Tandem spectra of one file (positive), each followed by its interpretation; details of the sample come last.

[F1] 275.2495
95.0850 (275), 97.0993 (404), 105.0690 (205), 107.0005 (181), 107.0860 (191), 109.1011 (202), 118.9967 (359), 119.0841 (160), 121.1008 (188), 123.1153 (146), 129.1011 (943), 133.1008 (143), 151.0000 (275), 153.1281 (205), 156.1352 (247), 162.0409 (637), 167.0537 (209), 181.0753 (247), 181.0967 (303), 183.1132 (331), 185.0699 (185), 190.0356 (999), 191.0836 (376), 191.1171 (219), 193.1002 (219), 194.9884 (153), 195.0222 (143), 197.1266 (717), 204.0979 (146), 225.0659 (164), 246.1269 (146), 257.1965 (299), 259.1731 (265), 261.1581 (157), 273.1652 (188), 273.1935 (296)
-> By mass alone: 109.1011 C8H13+, 107.0860 C8H11+, 97.0993 C7H13+. No formula scored well. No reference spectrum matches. It comes off at 7.6 min.

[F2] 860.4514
120.0799 (432, C8H10N+), 126.0904 (111, C7H12NO+), 154.0859 (177), 169.1336 (461, C9H17N2O+), 197.1285 (385, C10H17N2O2+), 217.1550 (134), 237.1234 (566), 255.1336 (107), 296.1970 (341), 301.1215 (363), 344.1968 (78), 354.2024 (93), 356.1970 (345), 384.1919 (560), 385.1951 (117), 395.2654 (153), 402.2025 (176), 413.2758 (354), 427.2336 (77), 448.1897 (163), 501.2703 (91), 526.3019 (130), 544.3120 (124), 598.3214 (100), 615.3847 (82), 625.3696 (629), 626.3721 (235), 643.3805 (999), 644.3832 (358), 645.3870 (83), 697.3890 (176), 768.4622 (97), 796.4569 (792), 797.4599 (383), 798.4628 (89), 860.4535 (153, C42H66N7O10S+ (precursor))
-> C42H66N7O10S+; most likely C42H65N7O10S as [M+H]+. No structure assigned. It comes off at 7.7 min.

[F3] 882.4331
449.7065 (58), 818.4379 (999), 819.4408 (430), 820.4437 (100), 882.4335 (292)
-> C42H65N7NaO10S+; most likely C42H65N7O10S as [M+Na]+. No structure assigned. This ion alone may not settle the call. It comes off at 7.7 min.

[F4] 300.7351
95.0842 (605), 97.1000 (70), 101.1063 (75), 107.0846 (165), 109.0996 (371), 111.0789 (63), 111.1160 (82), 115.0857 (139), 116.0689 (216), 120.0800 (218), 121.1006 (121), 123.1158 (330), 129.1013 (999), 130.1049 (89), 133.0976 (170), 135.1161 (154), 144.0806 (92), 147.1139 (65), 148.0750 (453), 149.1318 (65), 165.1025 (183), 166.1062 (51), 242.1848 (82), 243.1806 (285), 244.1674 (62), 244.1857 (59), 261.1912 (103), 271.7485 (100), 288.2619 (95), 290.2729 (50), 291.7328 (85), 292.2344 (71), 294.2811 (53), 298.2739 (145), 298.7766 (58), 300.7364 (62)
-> By mass alone: 97.1000 C7H13+. No formula scored well. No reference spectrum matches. It comes off at 7.7 min.

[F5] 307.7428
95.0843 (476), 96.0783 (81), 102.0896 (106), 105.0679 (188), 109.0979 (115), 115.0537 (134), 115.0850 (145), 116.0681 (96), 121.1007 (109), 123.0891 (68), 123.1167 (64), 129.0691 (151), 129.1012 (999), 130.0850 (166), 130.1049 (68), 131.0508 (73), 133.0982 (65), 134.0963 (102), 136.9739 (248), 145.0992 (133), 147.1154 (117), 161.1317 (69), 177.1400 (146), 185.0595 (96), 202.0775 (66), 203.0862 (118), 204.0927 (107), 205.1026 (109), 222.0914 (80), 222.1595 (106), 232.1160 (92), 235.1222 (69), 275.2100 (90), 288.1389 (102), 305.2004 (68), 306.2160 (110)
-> No formula scored well. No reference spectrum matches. It comes off at 7.8 min.

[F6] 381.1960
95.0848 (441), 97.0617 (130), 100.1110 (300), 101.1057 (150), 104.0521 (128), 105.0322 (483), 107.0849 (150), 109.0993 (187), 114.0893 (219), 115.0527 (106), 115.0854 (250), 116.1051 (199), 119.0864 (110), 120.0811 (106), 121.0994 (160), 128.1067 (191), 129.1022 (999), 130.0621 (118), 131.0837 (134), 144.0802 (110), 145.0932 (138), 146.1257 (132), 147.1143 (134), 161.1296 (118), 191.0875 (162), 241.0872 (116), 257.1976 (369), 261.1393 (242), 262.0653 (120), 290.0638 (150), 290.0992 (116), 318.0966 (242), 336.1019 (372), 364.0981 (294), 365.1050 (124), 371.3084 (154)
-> By mass alone: 115.0854 C5H11N2O+, 101.1057 C5H13N2+, 100.1110 C6H14N+. Formula candidates: C23H29N2OS+ (score 0.11, explains 76%). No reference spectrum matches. It comes off at 7.8 min.

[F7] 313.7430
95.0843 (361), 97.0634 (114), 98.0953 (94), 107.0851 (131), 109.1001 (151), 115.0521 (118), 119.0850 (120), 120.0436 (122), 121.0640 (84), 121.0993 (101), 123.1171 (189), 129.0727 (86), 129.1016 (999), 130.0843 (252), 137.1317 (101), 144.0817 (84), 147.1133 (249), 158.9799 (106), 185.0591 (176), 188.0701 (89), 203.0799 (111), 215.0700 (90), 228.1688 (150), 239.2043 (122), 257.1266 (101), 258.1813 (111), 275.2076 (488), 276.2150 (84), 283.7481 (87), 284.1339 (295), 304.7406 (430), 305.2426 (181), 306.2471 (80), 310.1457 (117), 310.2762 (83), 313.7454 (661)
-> By mass alone: 98.0953 C6H12N+. No formula scored well. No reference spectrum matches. It comes off at 7.8 min.

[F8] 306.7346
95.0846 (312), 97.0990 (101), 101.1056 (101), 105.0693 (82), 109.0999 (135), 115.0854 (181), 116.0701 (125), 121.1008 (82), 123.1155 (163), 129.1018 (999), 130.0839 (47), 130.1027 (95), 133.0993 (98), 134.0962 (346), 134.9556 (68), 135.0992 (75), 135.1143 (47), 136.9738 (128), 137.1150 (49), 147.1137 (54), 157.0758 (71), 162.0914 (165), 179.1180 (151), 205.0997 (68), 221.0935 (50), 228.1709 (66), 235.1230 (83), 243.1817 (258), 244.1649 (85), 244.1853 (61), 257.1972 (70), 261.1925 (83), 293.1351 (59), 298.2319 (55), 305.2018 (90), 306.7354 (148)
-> By mass alone: 101.1056 C5H13N2+, 97.0990 C7H13+. No formula scored well. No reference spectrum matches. It comes off at 7.8 min.

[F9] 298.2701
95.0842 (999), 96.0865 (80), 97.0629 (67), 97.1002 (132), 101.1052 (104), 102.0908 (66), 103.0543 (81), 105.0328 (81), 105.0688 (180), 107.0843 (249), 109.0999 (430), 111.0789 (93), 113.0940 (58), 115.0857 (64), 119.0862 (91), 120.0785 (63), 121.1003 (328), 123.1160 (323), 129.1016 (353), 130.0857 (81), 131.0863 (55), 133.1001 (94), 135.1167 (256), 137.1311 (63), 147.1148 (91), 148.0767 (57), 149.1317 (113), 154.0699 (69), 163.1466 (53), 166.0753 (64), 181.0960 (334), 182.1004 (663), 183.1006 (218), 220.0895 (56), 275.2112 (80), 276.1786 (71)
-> By mass alone: 97.1002 C7H13+. No formula scored well. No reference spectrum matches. It comes off at 7.8 min.

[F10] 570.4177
102.0663 (999, C3H8N3O+), 111.0732 (43), 113.0579 (52, C6H9O2+), 117.0897 (72, C6H13O2+), 124.0798 (640), 131.0680 (90), 133.0853 (982), 134.0886 (40), 144.0759 (194), 146.0933 (310), 149.0858 (52), 155.0981 (135), 159.1018 (47, C8H15O3+), 166.0895 (91), 168.1072 (79), 177.1121 (272), 188.1038 (40), 190.1205 (60, C12H16NO+), 213.1603 (67), 221.1395 (94), 254.1422 (46, C7H20N5O5+)
-> Ion formula probably C29H56N5O6+. A better scan would help confirm this. It comes off at 7.8 min.

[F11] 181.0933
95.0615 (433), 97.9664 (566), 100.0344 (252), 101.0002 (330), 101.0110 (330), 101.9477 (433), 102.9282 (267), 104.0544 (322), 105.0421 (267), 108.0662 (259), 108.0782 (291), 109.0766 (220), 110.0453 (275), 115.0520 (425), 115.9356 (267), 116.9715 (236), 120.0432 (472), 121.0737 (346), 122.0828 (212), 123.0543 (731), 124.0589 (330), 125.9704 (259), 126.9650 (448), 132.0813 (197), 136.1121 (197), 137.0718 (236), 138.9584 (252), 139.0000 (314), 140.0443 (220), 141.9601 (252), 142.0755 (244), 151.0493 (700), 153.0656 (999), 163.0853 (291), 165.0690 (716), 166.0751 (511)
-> Losses from the precursor: C2H4O2 to 121.0737. By mass alone: 136.1121 C9H14N+. No formula scored well. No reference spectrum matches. It comes off at 7.9 min.

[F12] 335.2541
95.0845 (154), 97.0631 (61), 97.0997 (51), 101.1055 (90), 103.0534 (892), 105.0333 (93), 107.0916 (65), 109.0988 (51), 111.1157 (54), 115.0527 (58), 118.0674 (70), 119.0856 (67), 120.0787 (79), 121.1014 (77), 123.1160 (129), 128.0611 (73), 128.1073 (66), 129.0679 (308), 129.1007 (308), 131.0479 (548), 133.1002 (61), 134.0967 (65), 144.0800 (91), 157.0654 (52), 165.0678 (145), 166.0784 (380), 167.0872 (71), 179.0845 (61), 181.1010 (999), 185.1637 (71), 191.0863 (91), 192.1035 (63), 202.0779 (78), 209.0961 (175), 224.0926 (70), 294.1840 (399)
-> By mass alone: 121.1014 C9H13+, 111.1157 C8H15+, 101.1055 C5H13N2+, 97.0997 C7H13+. No formula scored well. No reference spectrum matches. It comes off at 7.9 min.

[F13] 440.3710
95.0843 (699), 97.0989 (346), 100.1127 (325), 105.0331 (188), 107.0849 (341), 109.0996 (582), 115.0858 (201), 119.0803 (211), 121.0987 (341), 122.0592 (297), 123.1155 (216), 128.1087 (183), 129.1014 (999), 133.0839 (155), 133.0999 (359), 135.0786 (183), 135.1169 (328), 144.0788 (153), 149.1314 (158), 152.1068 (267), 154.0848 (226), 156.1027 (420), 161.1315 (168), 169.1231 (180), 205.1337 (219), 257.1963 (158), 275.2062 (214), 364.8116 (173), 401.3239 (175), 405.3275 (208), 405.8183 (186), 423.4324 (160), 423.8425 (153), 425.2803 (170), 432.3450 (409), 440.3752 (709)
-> By mass alone: 169.1231 C10H17O2+, 156.1027 C8H14NO2+, 135.1169 C10H15+, 115.0858 C5H11N2O+, 100.1127 C6H14N+, 97.0989 C7H13+. No formula scored well. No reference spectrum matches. It comes off at 7.9 min.

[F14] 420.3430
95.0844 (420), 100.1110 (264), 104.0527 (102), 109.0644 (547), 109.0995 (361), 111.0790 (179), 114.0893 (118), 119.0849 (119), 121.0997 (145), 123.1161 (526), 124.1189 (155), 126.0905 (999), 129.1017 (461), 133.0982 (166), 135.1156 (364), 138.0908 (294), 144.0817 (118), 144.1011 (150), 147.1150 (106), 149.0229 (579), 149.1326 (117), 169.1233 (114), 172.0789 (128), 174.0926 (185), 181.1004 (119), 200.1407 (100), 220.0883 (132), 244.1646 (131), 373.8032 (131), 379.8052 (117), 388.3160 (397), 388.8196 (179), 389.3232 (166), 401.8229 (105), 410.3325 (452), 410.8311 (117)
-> Losses from the precursor: CH4O to 388.3160. By mass alone: 169.1233 C10H17O2+, 149.1326 C11H17+, 100.1110 C6H14N+. No formula scored well. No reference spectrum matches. It comes off at 7.9 min.

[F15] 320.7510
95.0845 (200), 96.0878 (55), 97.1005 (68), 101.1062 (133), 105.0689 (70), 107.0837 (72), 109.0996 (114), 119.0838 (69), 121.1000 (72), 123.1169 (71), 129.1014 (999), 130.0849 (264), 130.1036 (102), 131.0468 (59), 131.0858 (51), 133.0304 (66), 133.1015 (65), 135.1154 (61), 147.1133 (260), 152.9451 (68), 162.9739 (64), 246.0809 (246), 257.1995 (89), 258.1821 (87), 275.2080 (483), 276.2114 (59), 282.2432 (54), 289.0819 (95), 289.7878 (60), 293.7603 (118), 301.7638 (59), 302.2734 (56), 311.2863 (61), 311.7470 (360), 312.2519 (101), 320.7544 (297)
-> By mass alone: 101.1062 C5H13N2+, 97.1005 C7H13+. No formula scored well. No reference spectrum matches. It comes off at 8.0 min.

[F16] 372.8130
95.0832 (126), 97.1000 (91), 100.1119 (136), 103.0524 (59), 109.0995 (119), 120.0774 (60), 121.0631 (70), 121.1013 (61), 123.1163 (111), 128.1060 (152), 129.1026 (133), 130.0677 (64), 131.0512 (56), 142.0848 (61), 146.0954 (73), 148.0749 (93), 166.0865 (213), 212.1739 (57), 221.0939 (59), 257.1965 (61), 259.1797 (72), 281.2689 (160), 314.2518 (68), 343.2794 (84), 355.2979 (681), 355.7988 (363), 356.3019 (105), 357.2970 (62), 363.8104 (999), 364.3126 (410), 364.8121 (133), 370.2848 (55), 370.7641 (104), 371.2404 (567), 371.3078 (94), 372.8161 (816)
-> By mass alone: 121.1013 C9H13+, 100.1119 C6H14N+, 97.1000 C7H13+. No formula scored well. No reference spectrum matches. It comes off at 8.0 min.

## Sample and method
Sample origin: Photorhabdus or Xenorhabdus
Acquired on: impact
Preparation in this study: Bacterial cultures grown in two media, extracted with methanol, analysed by LC-MS/MS on a Bruker impact qTOF.
Run details: material: bacterial culture extract; extract: methanol; method: Bruker impact qTOF LC-MS/MS
Title: PhotoXeno Thai screen
Keywords: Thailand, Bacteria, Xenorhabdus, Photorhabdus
